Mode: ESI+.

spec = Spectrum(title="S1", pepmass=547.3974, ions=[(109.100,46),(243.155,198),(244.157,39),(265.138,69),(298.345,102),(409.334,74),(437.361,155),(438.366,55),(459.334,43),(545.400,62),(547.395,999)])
Tentative composition C31H56NaO6+. RT = 10.9 min.
Fragment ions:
  547.395: precursor
  109.100: C8H13+

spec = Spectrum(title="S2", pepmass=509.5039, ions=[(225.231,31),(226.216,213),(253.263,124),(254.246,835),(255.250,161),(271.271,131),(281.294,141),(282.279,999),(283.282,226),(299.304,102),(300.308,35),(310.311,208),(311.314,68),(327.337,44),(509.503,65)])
[M+H]+ of C32H64N2O2; a weak lead is N-[2-(tetradecanoylamino)ethyl]hexadecanamide, CCCCCCCCCCCCCCCC(=O)NCCNC(=O)CCCCCCCCCCCCC or something close to it. Class: Fatty Acyls. Estimated probability 0.50. RT = 11.2 min.
Fragment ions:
  509.503: precursor
  327.337: C20H43N2O+
  310.311: C20H40NO+
  299.304: C18H39N2O+
  282.279: C18H36NO+
  281.294: C18H37N2+
  271.271: C16H35N2O+
  254.246: C16H32NO+
  253.263: C16H33N2+
  226.216: C14H28NO+
Ranked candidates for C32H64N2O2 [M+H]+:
  N-[2-(tetradecanoylamino)ethyl]hexadecanamide, CCCCCCCCCCCCCCCC(=O)NCCNC(=O)CCCCCCCCCCCCC, p=50%
  something else, p=50%

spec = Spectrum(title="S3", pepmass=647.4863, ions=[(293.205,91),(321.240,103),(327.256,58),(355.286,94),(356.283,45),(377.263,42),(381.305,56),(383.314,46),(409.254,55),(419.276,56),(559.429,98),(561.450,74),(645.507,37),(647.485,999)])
Tentative composition C37H68NaO7+. RT = 11.2 min.
Fragment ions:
  647.485: precursor
  419.276: C23H40NaO5+
  383.314: C23H43O4+

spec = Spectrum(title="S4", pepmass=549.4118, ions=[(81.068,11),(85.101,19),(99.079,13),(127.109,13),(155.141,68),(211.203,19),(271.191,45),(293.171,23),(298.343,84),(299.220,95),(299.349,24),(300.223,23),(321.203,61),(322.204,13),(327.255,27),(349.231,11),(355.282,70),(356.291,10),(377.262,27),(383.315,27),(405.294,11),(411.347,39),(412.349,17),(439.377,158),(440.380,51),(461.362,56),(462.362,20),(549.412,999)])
Tentative composition C31H58NaO6+. RT = 11.2 min.
Fragment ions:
  549.412: precursor
  461.362: C29H49O4+ (C2H9NaO2 lost)
  439.377: C27H51O4+
  411.347: C25H47O4+
  405.294: C23H42NaO4+
  383.315: C23H43O4+
  377.262: C21H38NaO4+
  349.231: C19H34NaO4+
  321.203: C17H30NaO4+
  299.220: C17H31O4+
  211.203: C14H27O+
  155.141: C10H19O+
  127.109: C8H15O+
  99.079: C6H11O+
  85.101: C6H13+

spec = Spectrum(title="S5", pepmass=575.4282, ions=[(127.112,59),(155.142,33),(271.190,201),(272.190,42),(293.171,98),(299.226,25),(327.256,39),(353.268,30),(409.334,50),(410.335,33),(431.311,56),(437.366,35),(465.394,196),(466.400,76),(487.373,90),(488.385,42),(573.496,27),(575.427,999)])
Tentative composition C33H60NaO6+. RT = 11.3 min.
Fragment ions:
  575.427: precursor
  465.394: C29H53O4+
  431.311: C25H44NaO4+
  353.268: C21H37O4+
  271.190: C15H27O4+
  155.142: C10H19O+
  127.112: C8H15O+

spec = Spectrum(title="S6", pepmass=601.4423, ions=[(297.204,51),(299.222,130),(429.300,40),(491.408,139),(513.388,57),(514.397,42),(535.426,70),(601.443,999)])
Tentative composition C35H62NaO6+. RT = 11.4 min.
Fragment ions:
  601.443: precursor
  491.408: C31H55O4+
  299.222: C17H31O4+

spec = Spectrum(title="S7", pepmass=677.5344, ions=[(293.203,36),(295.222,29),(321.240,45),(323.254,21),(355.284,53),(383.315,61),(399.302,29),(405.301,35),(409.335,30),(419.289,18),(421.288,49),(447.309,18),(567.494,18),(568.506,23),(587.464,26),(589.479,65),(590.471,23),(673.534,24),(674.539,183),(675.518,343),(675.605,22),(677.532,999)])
Tentative composition C39H74NaO7+. RT = 11.7 min

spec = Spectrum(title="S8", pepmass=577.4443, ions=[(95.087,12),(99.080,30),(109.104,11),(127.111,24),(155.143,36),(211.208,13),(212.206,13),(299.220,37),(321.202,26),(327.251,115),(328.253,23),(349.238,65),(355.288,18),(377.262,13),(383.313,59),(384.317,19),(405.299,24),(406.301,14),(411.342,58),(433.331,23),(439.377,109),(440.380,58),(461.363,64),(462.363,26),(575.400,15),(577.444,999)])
Ion C33H62NaO6+, likely [M+Na]+ of C33H62O6; structure open. Class: Glycerolipids. Estimated probability 0.85. RT = 11.7 min.
Fragment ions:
  577.444: precursor
  439.377: C27H51O4+
  377.262: C21H38NaO4+
  327.251: C19H35O4+
  321.202: C17H30NaO4+
  127.111: C8H15O+
  99.080: C6H11O+

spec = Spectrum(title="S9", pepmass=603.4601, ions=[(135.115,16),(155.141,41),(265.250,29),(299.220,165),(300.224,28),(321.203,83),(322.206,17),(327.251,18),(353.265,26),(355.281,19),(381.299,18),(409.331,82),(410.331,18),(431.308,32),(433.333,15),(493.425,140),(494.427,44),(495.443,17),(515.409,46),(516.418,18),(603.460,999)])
Tentative composition C35H64NaO6+. RT = 11.8 min.
Fragment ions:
  603.460: precursor
  515.409: C33H55O4+ (C2H9NaO2 lost)
  495.443: C33H60NaO+
  493.425: C31H57O4+
  431.308: C25H44NaO4+
  409.331: C25H45O4+
  381.299: C23H41O4+
  327.251: C19H35O4+
  299.220: C17H31O4+
  155.141: C10H19O+

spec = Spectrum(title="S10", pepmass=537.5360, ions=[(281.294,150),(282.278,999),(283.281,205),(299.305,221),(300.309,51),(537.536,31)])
[M+H]+ of C34H68N2O2; a weak lead is N-[2-(hexadecanoylamino)ethyl]hexadecanamide, CCCCCCCCCCCCCCCC(=O)NCCNC(=O)CCCCCCCCCCCCCCC or something close to it. Estimated probability 0.68. RT = 12.0 min.
Fragment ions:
  537.536: precursor
  299.305: C18H39N2O+
  282.278: C18H36NO+
  281.294: C18H37N2+
Ranked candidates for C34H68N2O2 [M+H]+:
  N-[2-(hexadecanoylamino)ethyl]hexadecanamide, CCCCCCCCCCCCCCCC(=O)NCCNC(=O)CCCCCCCCCCCCCCC, p=68%
  something else, p=32%

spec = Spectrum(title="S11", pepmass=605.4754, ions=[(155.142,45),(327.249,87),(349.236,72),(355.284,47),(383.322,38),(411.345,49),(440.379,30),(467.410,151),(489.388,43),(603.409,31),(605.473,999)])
Ion C35H66NaO6+, likely [M+Na]+ of C35H66O6; structure open. Estimated probability 0.85. RT = 12.3 min.
Fragment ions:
  605.473: precursor
  489.388: C29H54NaO4+
  467.410: C29H55O4+
  411.345: C25H47O4+
  383.322: C25H44NaO+
  355.284: C21H39O4+
  155.142: C10H19O+

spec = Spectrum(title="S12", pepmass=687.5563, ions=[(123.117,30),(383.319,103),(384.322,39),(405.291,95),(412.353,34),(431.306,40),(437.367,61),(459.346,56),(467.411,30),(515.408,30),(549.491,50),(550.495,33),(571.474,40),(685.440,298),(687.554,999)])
Tentative composition C41H76NaO6+. A better scan would help confirm this. RT = 12.4 min

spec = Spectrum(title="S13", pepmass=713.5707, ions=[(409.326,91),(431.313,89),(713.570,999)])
Ion C43H78NaO6+, likely [M+Na]+ of C43H78O6; structure open. A better scan would help confirm this. Estimated probability 0.92. RT = 12.6 min

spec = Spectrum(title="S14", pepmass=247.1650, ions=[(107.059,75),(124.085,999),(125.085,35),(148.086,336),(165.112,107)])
Tentative composition C12H19N6+. Estimated probability 0.74. RT = 13.2 min.
Fragment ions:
  165.112: C8H13N4+ (C4H6N2 lost)
  148.086: C8H10N3+ (C4H9N3 lost)
  124.085: C6H10N3+
  107.059: C6H7N2+

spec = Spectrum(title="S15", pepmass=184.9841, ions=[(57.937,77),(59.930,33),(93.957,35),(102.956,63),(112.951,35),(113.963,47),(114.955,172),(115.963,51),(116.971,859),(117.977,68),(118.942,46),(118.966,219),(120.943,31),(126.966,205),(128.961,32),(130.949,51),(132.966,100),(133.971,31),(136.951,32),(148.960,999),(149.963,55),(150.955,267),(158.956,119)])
Likely inorganic or metal-containing ion. Estimated probability 0.80. RT = 13.2 min

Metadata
Source given for the study: food metagenome
Mass spectrometer: maXis
Material: sweet Provolone cheese
Method: C18 reverse phase UHPLC, maXis Impact HD, ESI positive, LC-MS/MS
Extract: ethanol-water (19:1)
Dataset: GFOP - Food - Italy - Italy plate1
